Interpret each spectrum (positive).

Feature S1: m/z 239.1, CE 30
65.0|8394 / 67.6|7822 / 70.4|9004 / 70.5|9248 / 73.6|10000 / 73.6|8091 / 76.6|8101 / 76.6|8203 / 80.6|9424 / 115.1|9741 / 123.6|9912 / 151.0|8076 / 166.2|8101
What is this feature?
The ion is C10H23O6+. This scan alone may not settle the call. The spectrum may be mixed. Elutes at 676 s.

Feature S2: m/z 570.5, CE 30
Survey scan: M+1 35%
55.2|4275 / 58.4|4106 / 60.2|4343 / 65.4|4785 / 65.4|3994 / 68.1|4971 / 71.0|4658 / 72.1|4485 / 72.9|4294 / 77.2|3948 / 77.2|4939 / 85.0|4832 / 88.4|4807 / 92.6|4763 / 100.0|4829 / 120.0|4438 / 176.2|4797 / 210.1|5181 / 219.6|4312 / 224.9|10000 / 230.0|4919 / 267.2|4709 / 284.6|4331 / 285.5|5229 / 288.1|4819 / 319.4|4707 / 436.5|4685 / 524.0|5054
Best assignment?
The ion is C29H64NO9+. This scan alone may not settle the call. Elutes at 658 s.

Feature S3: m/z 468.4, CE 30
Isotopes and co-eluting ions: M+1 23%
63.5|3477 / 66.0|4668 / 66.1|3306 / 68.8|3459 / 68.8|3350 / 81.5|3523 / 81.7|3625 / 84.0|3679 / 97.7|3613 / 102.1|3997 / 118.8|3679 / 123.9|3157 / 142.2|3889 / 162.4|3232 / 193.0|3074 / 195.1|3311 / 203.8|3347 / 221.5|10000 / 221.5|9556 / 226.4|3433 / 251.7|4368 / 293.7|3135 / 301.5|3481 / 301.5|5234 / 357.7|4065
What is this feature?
The ion is C24H54NO7+. This scan alone may not settle the call. Elutes at 643 s.

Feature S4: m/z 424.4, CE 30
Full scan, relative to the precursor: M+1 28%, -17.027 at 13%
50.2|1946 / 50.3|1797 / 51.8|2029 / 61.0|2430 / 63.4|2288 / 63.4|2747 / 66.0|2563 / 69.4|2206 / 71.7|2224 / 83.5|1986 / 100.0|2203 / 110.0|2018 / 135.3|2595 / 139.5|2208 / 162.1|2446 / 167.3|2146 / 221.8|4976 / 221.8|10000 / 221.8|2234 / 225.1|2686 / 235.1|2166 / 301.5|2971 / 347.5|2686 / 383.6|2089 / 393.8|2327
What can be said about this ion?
The ion is C22H50NO6+. This scan alone may not settle the call. Elutes at 649 s.

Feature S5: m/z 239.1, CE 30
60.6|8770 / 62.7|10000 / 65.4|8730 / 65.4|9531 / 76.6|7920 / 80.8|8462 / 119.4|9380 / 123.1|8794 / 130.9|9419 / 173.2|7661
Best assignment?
The ion is C10H23O6+. This scan alone may not settle the call. The spectrum may be mixed. Elutes at 652 s.

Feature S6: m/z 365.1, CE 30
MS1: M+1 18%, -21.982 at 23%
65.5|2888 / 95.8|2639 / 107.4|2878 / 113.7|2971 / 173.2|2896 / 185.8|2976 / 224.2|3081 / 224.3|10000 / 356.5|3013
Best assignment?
Ion formula probably C20H22NaO5+. Another ion of the same compound would help confirm this. Elutes at 643 s.

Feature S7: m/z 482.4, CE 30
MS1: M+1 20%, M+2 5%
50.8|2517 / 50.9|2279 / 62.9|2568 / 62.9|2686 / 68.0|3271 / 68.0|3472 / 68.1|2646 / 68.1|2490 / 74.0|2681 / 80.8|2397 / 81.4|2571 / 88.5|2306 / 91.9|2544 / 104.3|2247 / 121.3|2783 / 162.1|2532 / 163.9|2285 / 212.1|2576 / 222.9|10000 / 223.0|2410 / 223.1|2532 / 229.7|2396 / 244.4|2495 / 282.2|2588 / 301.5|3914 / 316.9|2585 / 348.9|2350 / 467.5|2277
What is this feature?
The ion is C25H56NO7+. This scan alone may not settle the call. Elutes at 645 s.

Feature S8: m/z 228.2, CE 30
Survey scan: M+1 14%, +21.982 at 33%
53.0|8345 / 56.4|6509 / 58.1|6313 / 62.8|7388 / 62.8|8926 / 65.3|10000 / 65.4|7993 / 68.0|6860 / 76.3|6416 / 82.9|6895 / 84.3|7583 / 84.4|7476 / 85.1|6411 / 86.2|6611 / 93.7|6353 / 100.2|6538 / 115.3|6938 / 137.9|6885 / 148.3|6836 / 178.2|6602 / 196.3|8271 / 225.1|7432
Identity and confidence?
The ion is C13H26NO2+. This scan alone may not settle the call. Elutes at 653 s.

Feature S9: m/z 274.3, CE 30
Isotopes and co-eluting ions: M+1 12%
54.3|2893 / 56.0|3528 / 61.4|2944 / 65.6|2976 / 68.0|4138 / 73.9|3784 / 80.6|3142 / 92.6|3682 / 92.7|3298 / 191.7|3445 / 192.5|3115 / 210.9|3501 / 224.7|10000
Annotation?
Ion formula probably C16H36NO2+. This scan alone may not settle the call. Elutes at 658 s.

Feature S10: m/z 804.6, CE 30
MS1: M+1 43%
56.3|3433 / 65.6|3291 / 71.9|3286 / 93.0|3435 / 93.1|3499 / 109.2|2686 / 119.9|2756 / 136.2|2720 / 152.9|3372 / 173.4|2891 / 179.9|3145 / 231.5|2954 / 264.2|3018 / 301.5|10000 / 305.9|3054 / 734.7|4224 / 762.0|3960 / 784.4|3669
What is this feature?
The ion is C44H80NNaO8P+. This scan alone may not settle the call. Elutes at 676 s.

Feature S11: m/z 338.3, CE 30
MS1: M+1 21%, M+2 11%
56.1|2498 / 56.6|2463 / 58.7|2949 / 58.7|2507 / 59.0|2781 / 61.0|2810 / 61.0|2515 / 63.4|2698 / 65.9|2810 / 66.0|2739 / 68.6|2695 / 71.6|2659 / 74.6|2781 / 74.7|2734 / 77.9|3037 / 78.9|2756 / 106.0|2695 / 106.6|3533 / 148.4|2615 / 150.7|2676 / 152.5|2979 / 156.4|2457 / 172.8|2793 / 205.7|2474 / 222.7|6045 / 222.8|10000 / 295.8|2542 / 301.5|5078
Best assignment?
The ion is C22H44NO+. This scan alone may not settle the call. Elutes at 648 s.

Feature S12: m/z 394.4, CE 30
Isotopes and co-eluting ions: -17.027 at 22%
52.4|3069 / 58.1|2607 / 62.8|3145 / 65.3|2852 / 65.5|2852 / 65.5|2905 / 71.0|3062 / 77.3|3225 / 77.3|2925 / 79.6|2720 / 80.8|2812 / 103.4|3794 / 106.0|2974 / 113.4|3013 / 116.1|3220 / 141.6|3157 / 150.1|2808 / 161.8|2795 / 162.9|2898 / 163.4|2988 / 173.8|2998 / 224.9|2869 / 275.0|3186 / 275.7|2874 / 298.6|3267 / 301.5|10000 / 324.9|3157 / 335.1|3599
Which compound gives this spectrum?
The ion is C21H48NO5+. This scan alone may not settle the call. Elutes at 655 s.

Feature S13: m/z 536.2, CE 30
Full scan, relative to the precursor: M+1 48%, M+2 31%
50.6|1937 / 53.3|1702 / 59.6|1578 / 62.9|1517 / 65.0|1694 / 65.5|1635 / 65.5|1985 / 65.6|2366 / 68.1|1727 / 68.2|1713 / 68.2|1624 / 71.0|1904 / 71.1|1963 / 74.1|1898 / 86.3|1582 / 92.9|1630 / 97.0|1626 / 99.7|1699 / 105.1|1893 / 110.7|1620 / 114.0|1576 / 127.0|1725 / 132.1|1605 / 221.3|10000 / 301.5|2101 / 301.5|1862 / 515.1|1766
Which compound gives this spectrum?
Likely siloxane background ion. This scan alone may not settle the call. Elutes at 660 s.

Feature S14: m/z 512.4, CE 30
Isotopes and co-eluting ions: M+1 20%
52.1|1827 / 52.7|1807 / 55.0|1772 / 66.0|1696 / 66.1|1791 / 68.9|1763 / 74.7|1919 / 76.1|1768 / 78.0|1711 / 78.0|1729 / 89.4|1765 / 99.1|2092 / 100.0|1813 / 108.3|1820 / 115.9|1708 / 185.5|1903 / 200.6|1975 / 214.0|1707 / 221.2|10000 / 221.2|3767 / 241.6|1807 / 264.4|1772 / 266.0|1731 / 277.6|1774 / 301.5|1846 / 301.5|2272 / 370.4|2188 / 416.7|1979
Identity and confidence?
The ion is C26H58NO8+. This scan alone may not settle the call. Elutes at 641 s.

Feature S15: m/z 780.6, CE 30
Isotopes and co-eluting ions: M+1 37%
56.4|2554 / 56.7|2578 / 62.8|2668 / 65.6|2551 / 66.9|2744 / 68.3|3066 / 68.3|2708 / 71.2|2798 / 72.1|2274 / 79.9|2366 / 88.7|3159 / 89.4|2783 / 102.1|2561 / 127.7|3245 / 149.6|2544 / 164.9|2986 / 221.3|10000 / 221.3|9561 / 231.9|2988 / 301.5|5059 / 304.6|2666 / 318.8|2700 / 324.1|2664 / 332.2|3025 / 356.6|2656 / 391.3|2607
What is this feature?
The ion is C42H80NNaO8P+. Another ion of the same compound would help confirm this. Elutes at 665 s.

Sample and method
MS platform: Thermo Q Exactive HF-X Orbitrap
Preparation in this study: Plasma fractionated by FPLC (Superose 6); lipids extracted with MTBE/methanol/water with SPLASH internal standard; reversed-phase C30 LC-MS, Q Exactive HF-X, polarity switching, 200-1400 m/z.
Method: reversed phase C30, polarity switching
Run type: pooled QC
This injection: sample source: Plasma VLDL Fraction; chromatography: Reversed phase; Thermo Accucore C30 (150 x 2.1 mm, 2.6 µm); material: Blood (plasma)
Dataset: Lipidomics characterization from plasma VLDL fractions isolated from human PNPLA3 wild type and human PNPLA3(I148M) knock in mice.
